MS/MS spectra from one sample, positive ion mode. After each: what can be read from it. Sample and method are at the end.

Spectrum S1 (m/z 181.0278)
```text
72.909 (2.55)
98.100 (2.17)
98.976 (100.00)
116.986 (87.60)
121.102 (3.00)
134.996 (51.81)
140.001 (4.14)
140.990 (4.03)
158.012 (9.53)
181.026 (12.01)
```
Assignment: Probably not a sample metabolite as such: calcium adduct ion, CaC6H9N2O2+. RT = 79 s

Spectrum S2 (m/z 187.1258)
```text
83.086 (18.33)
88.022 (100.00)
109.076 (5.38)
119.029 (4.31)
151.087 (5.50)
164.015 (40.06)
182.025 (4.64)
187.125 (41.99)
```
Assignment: Main product ions: 88.022 C3H6NS+, 83.086 C6H11+. Likely formula C9H18N2S ([M+H]+, ion C9H19N2S+). RT = 134 s.
Chance of each structure for C9H18N2S [M+H]+: N,4-diethyl-4-methyl-1,3-thiazinan-2-imine, CCN=C1NC(C)(CC)CCS1 (0.05); 3-butyl-2,3,6,7-tetrahydro-1,4-thiazepin-5-amine, CCCCC1CSCCC(N)=N1 (0.04); CSCC(N)=NC1CCCCC1 (in silico) (0.03); none of these (0.88)

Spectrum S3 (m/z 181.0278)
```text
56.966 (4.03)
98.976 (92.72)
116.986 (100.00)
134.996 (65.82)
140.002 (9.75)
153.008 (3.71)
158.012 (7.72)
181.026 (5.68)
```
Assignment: Probably not a sample metabolite as such: calcium adduct ion, CaC6H9N2O2+. RT = 133 s

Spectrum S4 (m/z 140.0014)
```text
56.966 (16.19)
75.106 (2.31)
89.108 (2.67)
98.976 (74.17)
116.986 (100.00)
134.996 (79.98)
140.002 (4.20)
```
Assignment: Likely inorganic or metal-containing ion. RT = 76 s

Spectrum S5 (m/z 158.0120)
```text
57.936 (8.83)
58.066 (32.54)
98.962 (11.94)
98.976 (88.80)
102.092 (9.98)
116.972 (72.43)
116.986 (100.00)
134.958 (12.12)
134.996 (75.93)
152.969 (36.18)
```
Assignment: Likely inorganic or metal-containing ion. RT = 85 s

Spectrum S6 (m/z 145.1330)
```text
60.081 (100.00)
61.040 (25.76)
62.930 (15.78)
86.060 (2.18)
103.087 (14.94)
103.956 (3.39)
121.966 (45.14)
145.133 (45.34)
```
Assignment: Precursor loses C3H6 to 103.087. Tentatively 1,3-Dipropan-2-ylurea, CC(C)NC(=O)NC(C)C or a related isomer (C7H16N2O, [M+H]+). Class: Organic carbonic acids and derivatives. RT = 63 s.
Chance of each structure for C7H16N2O [M+H]+: 1,3-Dipropan-2-ylurea, CC(C)NC(=O)NC(C)C (0.40); none of these (0.60)

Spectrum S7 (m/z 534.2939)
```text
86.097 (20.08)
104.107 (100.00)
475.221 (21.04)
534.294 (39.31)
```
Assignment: Precursor loses C3H9N to 475.221. Fragments: 475.221 C21H41KO7P+, 104.107 C5H14NO+, 86.097 C5H12N+. Probably LPC 16:0, C24H50NO7P, as [M+K]+. RT = 82 s

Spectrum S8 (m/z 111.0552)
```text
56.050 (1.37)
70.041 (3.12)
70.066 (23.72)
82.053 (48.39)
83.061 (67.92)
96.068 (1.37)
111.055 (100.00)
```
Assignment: Precursor loses CO to 83.061. Likely Imidazole-4-acetaldehyde, O=CCc1c[nH]cn1 (C5H6N2O, [M+H]+). Class: Azoles. RT = 79 s.
Chance of each structure for C5H6N2O [M+H]+: Imidazole-4-acetaldehyde, O=CCc1c[nH]cn1 (0.72); none of these (0.28)

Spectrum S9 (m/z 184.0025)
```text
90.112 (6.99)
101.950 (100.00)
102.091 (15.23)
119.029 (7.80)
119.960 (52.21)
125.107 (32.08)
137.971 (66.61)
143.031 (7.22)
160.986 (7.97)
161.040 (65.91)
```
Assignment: No annotation. RT = 40 s

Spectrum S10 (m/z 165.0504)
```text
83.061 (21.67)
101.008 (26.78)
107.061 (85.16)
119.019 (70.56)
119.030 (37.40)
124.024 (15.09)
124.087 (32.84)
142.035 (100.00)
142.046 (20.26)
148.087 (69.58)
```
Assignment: Probably not a sample metabolite as such: magnesium adduct ion, MgC6H9N2O2+. RT = 109 s

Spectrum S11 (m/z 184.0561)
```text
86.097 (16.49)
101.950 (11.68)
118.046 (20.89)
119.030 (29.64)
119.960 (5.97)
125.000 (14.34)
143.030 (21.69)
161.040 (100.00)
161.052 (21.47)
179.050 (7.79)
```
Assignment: Not annotated. RT = 110 s

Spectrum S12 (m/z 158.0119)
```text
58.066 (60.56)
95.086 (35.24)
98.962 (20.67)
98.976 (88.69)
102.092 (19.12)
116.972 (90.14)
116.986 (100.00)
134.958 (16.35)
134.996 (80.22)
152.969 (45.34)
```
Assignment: Likely inorganic or metal-containing ion. RT = 55 s

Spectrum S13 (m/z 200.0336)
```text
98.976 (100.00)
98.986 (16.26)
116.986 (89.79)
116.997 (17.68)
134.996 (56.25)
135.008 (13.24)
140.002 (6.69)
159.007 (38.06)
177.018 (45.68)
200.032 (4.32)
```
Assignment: Probably not a sample metabolite as such: calcium adduct ion, CaC5H10N3O3+. RT = 112 s

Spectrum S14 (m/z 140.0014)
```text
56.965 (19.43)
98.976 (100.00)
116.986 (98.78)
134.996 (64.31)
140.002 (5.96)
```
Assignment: Likely inorganic or metal-containing ion. RT = 102 s

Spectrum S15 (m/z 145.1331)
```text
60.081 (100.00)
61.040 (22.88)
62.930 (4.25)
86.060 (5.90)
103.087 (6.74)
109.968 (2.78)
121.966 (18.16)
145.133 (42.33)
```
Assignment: Fragments: 103.087 C4H11N2O+, 86.060 C4H8NO+, 60.081 C3H10N+. Tentatively 1,3-Dipropan-2-ylurea, CC(C)NC(=O)NC(C)C or a related isomer (C7H16N2O, [M+H]+). Class: Organic carbonic acids and derivatives. RT = 76 s.
Chance of each structure for C7H16N2O [M+H]+: 1,3-Dipropan-2-ylurea, CC(C)NC(=O)NC(C)C (0.40); none of these (0.60)

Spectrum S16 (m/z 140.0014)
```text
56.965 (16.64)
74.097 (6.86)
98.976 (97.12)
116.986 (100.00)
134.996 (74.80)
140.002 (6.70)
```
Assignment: Likely inorganic or metal-containing ion. RT = 129 s

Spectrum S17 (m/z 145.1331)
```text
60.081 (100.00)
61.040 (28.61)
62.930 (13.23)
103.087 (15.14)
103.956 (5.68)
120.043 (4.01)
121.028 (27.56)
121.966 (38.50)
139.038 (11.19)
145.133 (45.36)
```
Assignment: Precursor loses C3H6 to 103.087. Main product ions: 103.087 C4H11N2O+, 60.081 C3H10N+. Tentatively 1,3-Dipropan-2-ylurea, CC(C)NC(=O)NC(C)C or a related isomer (C7H16N2O, [M+H]+). Class: Organic carbonic acids and derivatives. RT = 116 s.
Chance of each structure for C7H16N2O [M+H]+: 1,3-Dipropan-2-ylurea, CC(C)NC(=O)NC(C)C (0.40); none of these (0.60)

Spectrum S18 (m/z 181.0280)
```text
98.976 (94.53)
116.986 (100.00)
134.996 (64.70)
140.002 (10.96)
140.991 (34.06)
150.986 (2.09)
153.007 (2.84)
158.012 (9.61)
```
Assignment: Probably not a sample metabolite as such: calcium adduct ion, CaC6H9N2O2+. RT = 40 s

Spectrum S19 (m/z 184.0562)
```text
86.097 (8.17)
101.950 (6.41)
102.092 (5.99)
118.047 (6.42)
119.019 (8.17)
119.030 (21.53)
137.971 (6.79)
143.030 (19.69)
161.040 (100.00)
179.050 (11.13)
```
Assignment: Not annotated. RT = 123 s

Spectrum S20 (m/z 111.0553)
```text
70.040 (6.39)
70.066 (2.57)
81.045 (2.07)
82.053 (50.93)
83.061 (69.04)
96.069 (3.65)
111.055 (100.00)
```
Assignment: Precursor loses CO to 83.061. Likely Imidazole-4-acetaldehyde, O=CCc1c[nH]cn1 (C5H6N2O, [M+H]+). Class: Azoles. RT = 92 s.
Chance of each structure for C5H6N2O [M+H]+: Imidazole-4-acetaldehyde, O=CCc1c[nH]cn1 (0.81); none of these (0.19)

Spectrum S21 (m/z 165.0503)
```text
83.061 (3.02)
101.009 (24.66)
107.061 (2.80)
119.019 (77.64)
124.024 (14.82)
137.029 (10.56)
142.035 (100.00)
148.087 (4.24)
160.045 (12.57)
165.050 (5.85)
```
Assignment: Probably not a sample metabolite as such: magnesium adduct ion, MgC6H9N2O2+. RT = 96 s

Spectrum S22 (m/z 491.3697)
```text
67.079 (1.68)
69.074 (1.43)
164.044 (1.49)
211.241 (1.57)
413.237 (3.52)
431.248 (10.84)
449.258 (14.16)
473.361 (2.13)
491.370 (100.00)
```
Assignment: Precursor loses H2O to 473.361. Ion formula probably C28H52NaO5+. Another ion of the same compound would help confirm this. RT = 133 s

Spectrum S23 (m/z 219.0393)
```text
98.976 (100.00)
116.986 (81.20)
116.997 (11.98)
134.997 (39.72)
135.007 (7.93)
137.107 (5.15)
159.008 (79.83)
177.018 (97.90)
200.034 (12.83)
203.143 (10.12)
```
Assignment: Probably not a sample metabolite as such: calcium adduct ion, CaC4H11N4O4+. RT = 109 s

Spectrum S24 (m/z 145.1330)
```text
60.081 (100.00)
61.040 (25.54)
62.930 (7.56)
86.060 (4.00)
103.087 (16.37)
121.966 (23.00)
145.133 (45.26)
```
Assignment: Precursor loses C3H6 to 103.087. Fragment formulas: 103.087 C4H11N2O+, 86.060 C4H8NO+, 60.081 C3H10N+. Tentatively 1,3-Dipropan-2-ylurea, CC(C)NC(=O)NC(C)C or a related isomer (C7H16N2O, [M+H]+). Class: Organic carbonic acids and derivatives. RT = 102 s.
Chance of each structure for C7H16N2O [M+H]+: 1,3-Dipropan-2-ylurea, CC(C)NC(=O)NC(C)C (0.40); none of these (0.60)

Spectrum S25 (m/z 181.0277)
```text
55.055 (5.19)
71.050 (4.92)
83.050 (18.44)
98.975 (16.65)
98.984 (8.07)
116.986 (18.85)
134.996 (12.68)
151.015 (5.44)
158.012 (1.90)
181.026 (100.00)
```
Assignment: Probably not a sample metabolite as such: calcium adduct ion, CaC6H9N2O2+. This scan alone may not settle the call. RT = 55 s

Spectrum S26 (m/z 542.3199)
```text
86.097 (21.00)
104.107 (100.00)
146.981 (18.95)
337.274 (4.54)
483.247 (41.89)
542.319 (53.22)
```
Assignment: Precursor loses C3H9N to 483.247. Peaks explained: 483.247 C23H41NaO7P+, 146.981 C2H5NaO4P+, 104.107 C5H14NO+, 86.097 C5H12N+. Likely formula C26H50NO7P ([M+Na]+, ion C26H50NNaO7P+). Class: Glycerophospholipids. RT = 96 s

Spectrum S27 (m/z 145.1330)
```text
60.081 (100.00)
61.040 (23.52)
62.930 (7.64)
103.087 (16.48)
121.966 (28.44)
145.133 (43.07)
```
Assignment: Precursor loses C3H6 to 103.087. Fragment formulas: 103.087 C4H11N2O+, 60.081 C3H10N+. Tentatively 1,3-Dipropan-2-ylurea, CC(C)NC(=O)NC(C)C or a related isomer (C7H16N2O, [M+H]+). Class: Organic carbonic acids and derivatives. RT = 89 s.
Chance of each structure for C7H16N2O [M+H]+: 1,3-Dipropan-2-ylurea, CC(C)NC(=O)NC(C)C (0.40); none of these (0.60)

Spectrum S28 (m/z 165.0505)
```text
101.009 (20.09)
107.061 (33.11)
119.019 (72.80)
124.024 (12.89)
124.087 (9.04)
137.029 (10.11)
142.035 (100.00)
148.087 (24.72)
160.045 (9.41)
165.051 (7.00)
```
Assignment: Probably not a sample metabolite as such: magnesium adduct ion, MgC6H9N2O2+. RT = 83 s

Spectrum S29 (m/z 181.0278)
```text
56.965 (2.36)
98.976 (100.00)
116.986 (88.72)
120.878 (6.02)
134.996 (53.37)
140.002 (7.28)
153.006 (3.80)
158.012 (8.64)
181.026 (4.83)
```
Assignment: Probably not a sample metabolite as such: calcium adduct ion, CaC6H9N2O2+. RT = 106 s

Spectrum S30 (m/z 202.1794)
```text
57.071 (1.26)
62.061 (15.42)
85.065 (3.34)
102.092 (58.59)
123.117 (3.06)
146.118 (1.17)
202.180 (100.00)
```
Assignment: Fragment formulas: 102.092 C5H12NO+, 62.061 C2H8NO+. Tentatively 4-Hydroxy-1-(2-hydroxyethyl)-2,2,6,6-tetramethylpiperidine, CC1(C)CC(O)CC(C)(C)N1CCO or a related isomer (C11H23NO2, [M+H]+). Class: Piperidines. RT = 99 s.
Chance of each structure for C11H23NO2 [M+H]+: 4-Hydroxy-1-(2-hydroxyethyl)-2,2,6,6-tetramethylpiperidine, CC1(C)CC(O)CC(C)(C)N1CCO (0.39); 1-(2-hydroxyethyl)-2,2,5,6-tetramethylpiperidin-4-ol, CC1C(O)CC(C)(C)N(CCO)C1C (0.04); 1-(2-hydroxyethyl)-2,2,5,5-tetramethylpiperidin-4-ol, CC1(C)CN(CCO)C(C)(C)CC1O (0.04); none of these (0.53)

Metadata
Sample origin: Homo sapiens
MS platform: Q-Exactive HF
Study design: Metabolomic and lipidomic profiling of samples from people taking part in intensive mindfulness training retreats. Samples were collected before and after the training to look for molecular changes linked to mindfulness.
Time: after training
Treatment: after mindfulness training
Dataset: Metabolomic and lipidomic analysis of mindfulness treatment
Tags: Metabolomics, lipidomics, LC-MS, mindfulness meditation
